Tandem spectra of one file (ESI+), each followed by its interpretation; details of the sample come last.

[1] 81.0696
41.0385 / 999 = C3H5+ loss of C3H4
53.0380 / 736 = C4H5+ loss of C2H4
55.0530 / 34
62.9632 / 93
65.0344 / 32
66.0452 / 196
77.0376 / 333
79.0530 / 679
81.0684 / 299
ID: Best ion formula, uncertain: C6H9+. May be an in-source fragment. Estimated probability 0.89. RT 878 s.

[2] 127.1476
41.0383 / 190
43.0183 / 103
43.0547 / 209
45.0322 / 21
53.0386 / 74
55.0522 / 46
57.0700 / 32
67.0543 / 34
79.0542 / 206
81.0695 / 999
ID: The ion is C9H19+. Some main peaks are unassigned, so the spectrum may be mixed. RT 882 s.

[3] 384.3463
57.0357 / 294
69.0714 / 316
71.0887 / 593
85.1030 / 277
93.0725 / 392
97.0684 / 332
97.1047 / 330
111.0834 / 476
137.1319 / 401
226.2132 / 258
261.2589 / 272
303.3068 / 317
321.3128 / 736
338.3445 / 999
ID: The ion is C23H46NO3+. Some main peaks are unassigned, so the spectrum may be mixed. RT 886 s.

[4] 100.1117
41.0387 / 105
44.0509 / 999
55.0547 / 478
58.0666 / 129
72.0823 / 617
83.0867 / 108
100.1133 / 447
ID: The ion is C6H14N+. This scan alone may not settle the call. RT 892 s.

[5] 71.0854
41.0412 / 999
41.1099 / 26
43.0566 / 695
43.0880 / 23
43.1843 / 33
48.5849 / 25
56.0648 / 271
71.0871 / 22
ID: The ion is C5H11+. This scan alone may not settle the call. Some main peaks are unassigned, so the spectrum may be mixed. RT 901 s.

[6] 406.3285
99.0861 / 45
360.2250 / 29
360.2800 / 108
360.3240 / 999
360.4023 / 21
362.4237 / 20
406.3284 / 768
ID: Mass differences fit CH2O2 to 360.3240. Formula candidates: C25H44NO3+ 0.60. Top candidate: [M+H]+ of C25H43NO3. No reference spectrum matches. RT 913 s.

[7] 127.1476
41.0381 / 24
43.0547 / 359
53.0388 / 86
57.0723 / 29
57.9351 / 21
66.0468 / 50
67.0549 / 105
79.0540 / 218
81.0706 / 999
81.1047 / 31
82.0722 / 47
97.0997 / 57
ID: The ion is C9H19+. Some main peaks are unassigned, so the spectrum may be mixed. RT 924 s.

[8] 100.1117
44.0135 / 62
44.0490 / 999 = C2H6N+ loss of C4H8
55.0536 / 710 = C4H7+ loss of C2H7N
55.0768 / 25
56.0471 / 35
72.0836 / 229
83.0851 / 153 = C6H11+ loss of NH3
100.1119 / 431 = C6H14N+ (precursor)
ID: C6H14N+; most likely C6H13N as [M+H]+. No structure assigned. Estimated probability 0.89. RT 934 s.

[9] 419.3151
57.0707 / 781 = C4H9+
71.0855 / 999 = C5H11+
73.0777 / 25
85.1000 / 467
95.0860 / 69 = C7H11+
149.0210 / 728
190.0909 / 42
278.1467 / 21
295.1353 / 62
360.0904 / 92
419.3119 / 172 = C26H43O4+ (precursor)
ID: Best ion formula, uncertain: C26H43O4+. The call may need more than this one scan. Estimated probability 0.78. RT 940 s.

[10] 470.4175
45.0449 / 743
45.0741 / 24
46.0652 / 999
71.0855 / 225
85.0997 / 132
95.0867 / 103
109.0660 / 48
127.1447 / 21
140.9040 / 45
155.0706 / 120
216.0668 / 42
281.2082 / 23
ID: By mass alone: 95.0867 C7H11+, 71.0855 C5H11+, 46.0652 C2H8N+. No confident formula. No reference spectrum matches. RT 948 s.

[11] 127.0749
41.0392 / 177 = C3H5+ loss of C4H6O2
43.0546 / 115 = C3H7+ loss of C4H4O2
55.0543 / 69 = C4H7+ loss of C3H4O2
57.0704 / 114 = C4H9+ loss of C3H2O2
67.0540 / 135 = C5H7+ loss of C2H4O2
77.0402 / 21
79.0544 / 159 = C6H7+ loss of CH4O2
79.1050 / 56
81.0698 / 999 = C6H9+ loss of CH2O2
85.0506 / 64
99.0783 / 55
ID: C7H11O2+; most likely C7H10O2 as [M+H]+. No structure assigned. Estimated probability 0.90. RT 948 s.

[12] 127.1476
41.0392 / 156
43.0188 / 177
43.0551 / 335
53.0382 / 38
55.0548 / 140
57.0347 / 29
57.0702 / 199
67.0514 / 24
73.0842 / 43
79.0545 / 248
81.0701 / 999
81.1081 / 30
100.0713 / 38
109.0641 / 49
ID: The ion is C9H19+. Some main peaks are unassigned, so the spectrum may be mixed. RT 966 s.

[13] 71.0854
41.0390 / 999 = C3H5+ loss of C2H6
43.0551 / 721 = C3H7+ loss of C2H4
43.0788 / 39
55.0546 / 116 = C4H7+ loss of CH4
ID: The ion is C5H11+. This scan alone may not settle the call. Estimated probability 0.98. RT 969 s.

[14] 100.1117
44.0135 / 467
44.0506 / 999 = C2H6N+ loss of C4H8
45.0565 / 163
55.0546 / 786 = C4H7+ loss of C2H7N
55.0843 / 34
56.0589 / 263
71.0593 / 109
71.9064 / 25
72.0821 / 347
100.1140 / 36
ID: C6H14N+; most likely C6H13N as [M+H]+. No structure assigned. This scan alone may not settle the call. Estimated probability 0.82. RT 969 s.
Candidates for C6H13N [M+H]+, with the chance of each: Cyclohexylamine, NC1CCCCC1 14%; CC1CCCCN1 6%; none of these 80%

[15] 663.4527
59.0608 / 81
165.0870 / 124
227.1831 / 44
439.1976 / 58
484.4653 / 49
489.0685 / 21
495.2313 / 19
495.2625 / 406
510.1071 / 55
551.3304 / 769 = C34H48O4P+ loss of C8H16
607.3881 / 761 = C38H56O4P+ loss of C4H8
608.2134 / 37
646.3353 / 31
663.4549 / 999 = C42H64O4P+ (precursor)
ID: Best ion formula, uncertain: C42H64O4P+. The call may need more than this one scan. Estimated probability 0.60. RT 973 s.
Candidates for C42H63O4P [M+H]+, with the chance of each: Tris(2,4-di-tert-butylphenyl)phosphate, CC(C)(C)c1ccc(OP(=O)(Oc2ccc(C(C)(C)C)cc2C(C)(C)C)Oc2ccc(C(C)(C)C)cc2C(C)(C)C)c(C(C)(C)C)c1 24%; tris(3,5-ditert-butylphenyl) phosphate, CC(C)(C)c1cc(OP(=O)(Oc2cc(C(C)(C)C)cc(C(C)(C)C)c2)Oc2cc(C(C)(C)C)cc(C(C)(C)C)c2)cc(C(C)(C)C)c1 4%; tris(2,4-dibutylphenyl) phosphate, CCCCc1ccc(OP(=O)(Oc2ccc(CCCC)cc2CCCC)Oc2ccc(CCCC)cc2CCCC)c(CCCC)c1 3%; none of these 69%

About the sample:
Organism or sample type: Homo sapiens
MS platform: 6545 Q-TOF LC/MS
Sample: blank injection
Title: Metabolomics Workbench ST001753 - GNPS Modifying Chromatography Conditions for Improved Unknown Feature Identification in Untargeted Metabolomics
